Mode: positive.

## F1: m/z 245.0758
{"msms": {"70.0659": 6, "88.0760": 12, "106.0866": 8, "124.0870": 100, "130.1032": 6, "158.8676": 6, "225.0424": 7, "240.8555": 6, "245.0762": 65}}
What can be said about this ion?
Low-mass fragments fit 124.0870 C6H10N3+, 106.0866 C4H12NO2+, 88.0760 C4H10NO+. Formula: undetermined. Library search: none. Retention time: 11.3 min.

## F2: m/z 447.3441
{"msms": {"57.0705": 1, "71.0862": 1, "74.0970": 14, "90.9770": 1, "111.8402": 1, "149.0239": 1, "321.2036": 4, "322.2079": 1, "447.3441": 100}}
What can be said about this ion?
Ion formula C26H48NaO4+; adduct and structure open. This ion alone may not settle the call. Retention time: 11.4 min.

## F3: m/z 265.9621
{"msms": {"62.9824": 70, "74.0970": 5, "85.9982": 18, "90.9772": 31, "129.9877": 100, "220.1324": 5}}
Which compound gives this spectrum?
Reads as inorganic or metal-containing ion. Retention time: 11.5 min.

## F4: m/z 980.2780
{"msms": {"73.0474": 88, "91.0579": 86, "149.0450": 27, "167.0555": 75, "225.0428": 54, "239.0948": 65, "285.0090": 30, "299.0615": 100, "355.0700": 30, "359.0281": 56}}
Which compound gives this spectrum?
Reads as siloxane background ion. Retention time: 11.4 min.

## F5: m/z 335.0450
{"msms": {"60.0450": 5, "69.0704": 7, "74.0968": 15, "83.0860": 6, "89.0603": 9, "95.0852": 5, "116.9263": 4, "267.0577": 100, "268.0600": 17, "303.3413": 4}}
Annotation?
Low-mass fragments fit 89.0603 C4H9O2+, 83.0860 C6H11+, 74.0968 C4H12N+, 69.0704 C5H9+. Formula: undetermined. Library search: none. Retention time: 11.3 min.

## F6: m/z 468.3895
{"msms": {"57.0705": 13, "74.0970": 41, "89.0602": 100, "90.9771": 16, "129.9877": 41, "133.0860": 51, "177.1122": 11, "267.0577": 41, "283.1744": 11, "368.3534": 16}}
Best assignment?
Tentative composition C24H54NO7+. Retention time: 11.3 min.
Peak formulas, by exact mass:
57.0705 C4H9+
368.3534 C23H46NO2+

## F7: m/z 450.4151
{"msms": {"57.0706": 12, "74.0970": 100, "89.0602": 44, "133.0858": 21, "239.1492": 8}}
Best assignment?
Tentative composition C25H56NO5+. Retention time: 11.3 min.
Peak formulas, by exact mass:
57.0706 C4H9+

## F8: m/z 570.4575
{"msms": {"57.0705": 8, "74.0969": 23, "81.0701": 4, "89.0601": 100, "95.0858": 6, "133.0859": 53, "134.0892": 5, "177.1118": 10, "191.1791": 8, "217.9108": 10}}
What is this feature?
Tentative composition C29H64NO9+. Likely class: Organooxygen compounds. Retention time: 11.3 min.
Peak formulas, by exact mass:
57.0705 C4H9+
81.0701 C6H9+
89.0601 C4H9O2+
95.0858 C7H11+
177.1118 C8H17O4+
191.1791 C14H23+

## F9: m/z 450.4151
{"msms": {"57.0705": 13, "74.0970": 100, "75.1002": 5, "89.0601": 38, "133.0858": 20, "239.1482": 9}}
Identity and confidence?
Tentative composition C25H56NO5+. Retention time: 11.4 min.
Peak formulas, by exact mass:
57.0705 C4H9+

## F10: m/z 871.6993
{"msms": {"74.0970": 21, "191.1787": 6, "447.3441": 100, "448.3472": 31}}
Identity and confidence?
[2M+Na]+ of C26H48O4, probably DINCH, CC(C)CCCCCCOC(=O)C1CCCCC1C(=O)OCCCCCCC(C)C. This ion alone may not settle the call. Retention time: 11.5 min.
Peak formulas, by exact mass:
447.3441 C26H48NaO4+

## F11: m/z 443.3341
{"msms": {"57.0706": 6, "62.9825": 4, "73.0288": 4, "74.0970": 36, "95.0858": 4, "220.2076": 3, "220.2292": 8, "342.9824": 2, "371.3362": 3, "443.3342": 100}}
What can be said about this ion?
Ion formula C23H48NaO6+; adduct and structure open. This ion alone may not settle the call. Retention time: 11.3 min.

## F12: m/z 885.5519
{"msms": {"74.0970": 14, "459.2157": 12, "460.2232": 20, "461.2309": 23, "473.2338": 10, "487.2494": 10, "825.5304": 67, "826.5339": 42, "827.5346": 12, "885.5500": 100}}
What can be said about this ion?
Tentative composition C55H73N4O6+. Retention time: 11.4 min.

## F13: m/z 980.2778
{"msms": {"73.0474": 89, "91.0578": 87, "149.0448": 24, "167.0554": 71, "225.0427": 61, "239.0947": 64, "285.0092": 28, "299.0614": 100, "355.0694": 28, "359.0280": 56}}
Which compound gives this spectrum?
Reads as siloxane background ion. Retention time: 11.3 min.

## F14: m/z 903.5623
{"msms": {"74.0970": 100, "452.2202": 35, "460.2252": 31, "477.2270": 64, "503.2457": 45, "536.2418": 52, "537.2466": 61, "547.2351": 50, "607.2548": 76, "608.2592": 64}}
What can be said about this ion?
Ion C55H75N4O7+, likely [M+H]+ of C55H74N4O7; structure open. Likely class: Tetrapyrroles and derivatives. Retention time: 11.5 min.
Peak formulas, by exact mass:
74.0970 C4H12N+
503.2457 C32H31N4O2+
536.2418 C29H34N3O7+
537.2466 C29H35N3O7+•
547.2351 C33H31N4O4+
607.2548 C35H35N4O6+

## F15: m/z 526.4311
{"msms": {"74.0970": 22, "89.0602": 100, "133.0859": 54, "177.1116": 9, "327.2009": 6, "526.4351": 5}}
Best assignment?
Tentative composition C27H60NO8+. Likely class: Organooxygen compounds. Retention time: 11.3 min.

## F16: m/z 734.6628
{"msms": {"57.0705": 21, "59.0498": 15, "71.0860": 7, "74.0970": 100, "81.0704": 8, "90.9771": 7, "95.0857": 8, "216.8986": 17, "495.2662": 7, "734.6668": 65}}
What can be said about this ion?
Likely the lipid Cer 44:0;O4 (C44H89NO5, [M+Na]+). This ion alone may not settle the call. Retention time: 11.4 min.
Peak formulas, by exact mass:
57.0705 C4H9+
59.0498 C3H7O+
71.0860 C5H11+
74.0970 C4H12N+
81.0704 C6H9+
95.0857 C7H11+
734.6668 precursor

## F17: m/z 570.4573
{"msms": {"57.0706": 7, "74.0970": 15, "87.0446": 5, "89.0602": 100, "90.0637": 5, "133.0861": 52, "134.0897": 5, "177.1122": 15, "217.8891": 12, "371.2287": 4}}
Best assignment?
Ion C29H64NO9+, likely [M+NH4]+ of C29H60O9; structure open. Likely class: Organooxygen compounds. Retention time: 11.4 min.
Structure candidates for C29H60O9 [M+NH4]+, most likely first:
CCCCCCCCCCCCCOCCOCCOCCOCCOCCOCCOCCOCCO: 0.19
none of these: 0.81
Peak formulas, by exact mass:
57.0706 C4H9+
87.0446 C4H7O2+
89.0602 C4H9O2+
177.1122 C8H17O4+
371.2287 C16H35O9+

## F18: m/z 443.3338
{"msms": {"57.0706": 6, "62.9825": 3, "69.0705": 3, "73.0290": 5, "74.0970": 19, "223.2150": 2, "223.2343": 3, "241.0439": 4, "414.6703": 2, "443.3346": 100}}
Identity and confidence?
Ion formula C23H48NaO6+; adduct and structure open. This ion alone may not settle the call. Retention time: 11.4 min.

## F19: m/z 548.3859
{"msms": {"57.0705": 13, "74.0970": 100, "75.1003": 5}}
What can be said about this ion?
Low-mass fragments fit 74.0970 C4H12N+, 57.0705 C4H9+. Tentative formulas, best first: C32H55NO4P+ (83% of fragment height). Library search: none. Retention time: 11.4 min.

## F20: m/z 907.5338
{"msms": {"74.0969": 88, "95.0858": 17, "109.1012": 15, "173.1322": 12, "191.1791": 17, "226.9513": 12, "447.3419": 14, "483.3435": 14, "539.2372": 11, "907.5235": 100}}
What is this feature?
Tentatively Pheophytin-b, C=Cc1c(C)c2cc3nc(c4c5[nH]c(cc6nc(cc1[nH]2)C(C=O)=C6CC)c(C)c5C(=O)C4C(=O)OC)C(CCC(=O)OCC=C(C)CCCC(C)CCCC(C)CCCC(C)C)C3C or a related isomer (C55H72N4O6, [M+Na]+). Likely class: Tetrapyrroles and derivatives. This ion alone may not settle the call. Retention time: 11.4 min.
Peak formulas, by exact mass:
74.0969 C4H12N+
95.0858 C7H11+
109.1012 C8H13+
173.1322 C13H17+
191.1791 C14H23+
483.3435 C26H47N2O6+

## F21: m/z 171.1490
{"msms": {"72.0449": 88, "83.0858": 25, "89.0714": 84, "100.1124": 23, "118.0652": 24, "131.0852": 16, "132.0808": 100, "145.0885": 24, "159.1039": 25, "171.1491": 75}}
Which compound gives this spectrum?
Ion C9H19N2O+, likely [M+H]+ of C9H18N2O; structure open. Retention time: 11.3 min.
Structure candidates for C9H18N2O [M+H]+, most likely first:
3-Cyclohexyl-1,1-dimethylurea, CN(C)C(=O)NC1CCCCC1: 0.16
none of these: 0.84
Peak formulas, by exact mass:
72.0449 C3H6NO+ loss of C6H13N
83.0858 C6H11+ loss of C3H8N2O
89.0714 C3H9N2O+ loss of C6H10
100.1124 C6H14N+ loss of C3H5NO
171.1491 precursor

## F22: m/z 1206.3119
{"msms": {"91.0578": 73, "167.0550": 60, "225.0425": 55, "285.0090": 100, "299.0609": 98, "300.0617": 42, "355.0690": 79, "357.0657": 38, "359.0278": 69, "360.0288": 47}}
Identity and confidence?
Reads as siloxane background ion. Retention time: 11.4 min.

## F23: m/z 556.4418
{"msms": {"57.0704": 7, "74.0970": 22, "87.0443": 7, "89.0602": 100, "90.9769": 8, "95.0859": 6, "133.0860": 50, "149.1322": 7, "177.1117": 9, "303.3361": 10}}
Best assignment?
Tentative composition C28H62NO9+. Retention time: 11.5 min.
Peak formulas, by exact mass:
57.0704 C4H9+
87.0443 C4H7O2+
89.0602 C4H9O2+
95.0859 C7H11+
149.1322 C11H17+
177.1117 C8H17O4+

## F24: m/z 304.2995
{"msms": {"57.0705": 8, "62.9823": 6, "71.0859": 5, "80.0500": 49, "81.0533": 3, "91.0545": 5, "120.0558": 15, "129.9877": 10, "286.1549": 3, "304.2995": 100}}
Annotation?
Tentatively Cetylpyridinium, CCCCCCCCCCCCCCCC[n+]1ccccc1 or a related isomer (C21H38N, [M]+). Likely class: Pyridines and derivatives. Retention time: 11.3 min.
Structure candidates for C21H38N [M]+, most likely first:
Cetylpyridinium, CCCCCCCCCCCCCCCC[n+]1ccccc1: 0.63
none of these: 0.37
Peak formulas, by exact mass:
57.0705 C4H9+
71.0859 C5H11+
80.0500 C5H6N+
91.0545 C7H7+
304.2995 precursor

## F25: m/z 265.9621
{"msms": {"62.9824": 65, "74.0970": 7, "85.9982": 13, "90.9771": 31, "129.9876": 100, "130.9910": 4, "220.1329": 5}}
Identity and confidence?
Reads as inorganic or metal-containing ion. Retention time: 11.3 min.

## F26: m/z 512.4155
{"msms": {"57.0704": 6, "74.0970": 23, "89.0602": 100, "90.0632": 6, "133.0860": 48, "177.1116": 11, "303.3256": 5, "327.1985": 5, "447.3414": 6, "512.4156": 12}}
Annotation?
Tentative composition C26H58NO8+. Likely class: Organooxygen compounds. Retention time: 11.4 min.
Peak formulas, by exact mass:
57.0704 C4H9+
89.0602 C4H9O2+
177.1116 C8H17O4+
512.4156 precursor

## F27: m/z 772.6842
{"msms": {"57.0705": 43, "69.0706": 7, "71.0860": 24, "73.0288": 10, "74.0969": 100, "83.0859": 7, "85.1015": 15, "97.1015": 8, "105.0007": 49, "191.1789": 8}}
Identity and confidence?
Low-mass fragments fit 97.1015 C7H13+, 85.1015 C6H13+, 83.0859 C6H11+, 74.0969 C4H12N+, 73.0288 C3H5O2+, 71.0860 C5H11+, 57.0705 C4H9+. Formula: undetermined. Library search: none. Retention time: 11.3 min.

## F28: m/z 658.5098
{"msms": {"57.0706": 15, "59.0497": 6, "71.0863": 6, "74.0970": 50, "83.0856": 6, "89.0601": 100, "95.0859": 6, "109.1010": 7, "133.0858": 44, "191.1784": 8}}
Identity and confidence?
Ion formula C33H72NO11+; adduct and structure open. Likely class: Organooxygen compounds. A better scan would help confirm this. Retention time: 11.4 min.
Peak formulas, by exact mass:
57.0706 C4H9+
59.0497 C3H7O+
71.0863 C5H11+
83.0856 C6H11+
89.0601 C4H9O2+
95.0859 C7H11+
109.1010 C8H13+

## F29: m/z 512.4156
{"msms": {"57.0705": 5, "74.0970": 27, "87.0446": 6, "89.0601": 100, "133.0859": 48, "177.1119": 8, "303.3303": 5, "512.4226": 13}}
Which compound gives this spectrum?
Tentative composition C26H58NO8+. Likely class: Organooxygen compounds. Retention time: 11.3 min.
Peak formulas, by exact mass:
57.0705 C4H9+
87.0446 C4H7O2+
89.0601 C4H9O2+
177.1119 C8H17O4+
512.4226 precursor

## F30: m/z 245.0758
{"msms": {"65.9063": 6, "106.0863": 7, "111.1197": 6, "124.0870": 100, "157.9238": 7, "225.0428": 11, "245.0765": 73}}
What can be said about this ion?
Low-mass fragments fit 124.0870 C6H10N3+, 106.0863 C4H12NO2+. Formula: undetermined. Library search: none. Retention time: 11.4 min.

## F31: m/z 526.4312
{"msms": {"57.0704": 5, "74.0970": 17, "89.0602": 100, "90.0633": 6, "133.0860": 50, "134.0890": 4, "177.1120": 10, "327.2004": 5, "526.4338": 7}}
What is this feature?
Tentative composition C27H60NO8+. Likely class: Organooxygen compounds. Retention time: 11.4 min.
Structure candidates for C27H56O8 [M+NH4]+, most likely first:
CCCCCCCCCCCCCOCCOCCOCCOCCOCCOCCOCCO: 0.24
CC(C)CCCCCCCCCCOCCOCCOCCOCCOCCOCCOCCO: 0.03
CCCCCCCCCCCC(C)OCCOCCOCCOCCOCCOCCOCCO (in silico): 0.03
none of these: 0.70
Peak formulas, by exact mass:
57.0704 C4H9+
526.4338 precursor

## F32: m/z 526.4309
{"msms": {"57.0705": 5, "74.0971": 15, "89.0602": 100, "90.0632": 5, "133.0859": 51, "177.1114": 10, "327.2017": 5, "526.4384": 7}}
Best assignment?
Tentative composition C27H60NO8+. Likely class: Organooxygen compounds. Retention time: 11.5 min.
Structure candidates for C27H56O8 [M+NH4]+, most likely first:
CCCCCCCCCCCCCOCCOCCOCCOCCOCCOCCOCCO: 0.24
CC(C)CCCCCCCCCCOCCOCCOCCOCCOCCOCCOCCO: 0.03
CCCCCCCCCCCC(C)OCCOCCOCCOCCOCCOCCOCCO (in silico): 0.03
none of these: 0.70
Peak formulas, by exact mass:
57.0705 C4H9+
327.2017 C14H31O8+
526.4384 precursor

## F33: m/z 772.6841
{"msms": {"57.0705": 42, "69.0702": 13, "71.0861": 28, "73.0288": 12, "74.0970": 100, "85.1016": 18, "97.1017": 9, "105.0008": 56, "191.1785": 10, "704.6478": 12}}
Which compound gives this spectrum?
Low-mass fragments fit 97.1017 C7H13+, 85.1016 C6H13+, 74.0970 C4H12N+, 73.0288 C3H5O2+, 71.0861 C5H11+, 69.0702 C5H9+, 57.0705 C4H9+. Formula: undetermined. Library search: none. Retention time: 11.4 min.

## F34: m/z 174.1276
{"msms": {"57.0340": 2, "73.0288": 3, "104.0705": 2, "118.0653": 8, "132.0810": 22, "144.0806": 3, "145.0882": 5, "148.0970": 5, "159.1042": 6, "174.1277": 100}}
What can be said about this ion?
[M+H]+ of C12H15N, probably 2,2,4-Trimethyl-1,2-dihydroquinoline, CC1=CC(C)(C)Nc2ccccc21. Likely class: Quinolines and derivatives. Retention time: 11.4 min.
Structure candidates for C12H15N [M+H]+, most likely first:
2,2,4-Trimethyl-1,2-dihydroquinoline, CC1=CC(C)(C)Nc2ccccc21: 0.84
none of these: 0.16
Peak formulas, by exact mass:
118.0653 C8H8N+ loss of C4H8
132.0810 C9H10N+ loss of C3H6
144.0806 C10H10N+ loss of C2H6
159.1042 C11H13N+•
174.1277 precursor

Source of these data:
Source given for the study: environmental samples
Acquired on: Q Exactive HF
Preparation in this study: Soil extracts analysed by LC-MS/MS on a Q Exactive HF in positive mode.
This injection: setting: forest; material: forest soil; method: positive mode LC-MS/MS, Q Exactive HF
Title: Tuebingen Forest Soil Meta-Metabolome
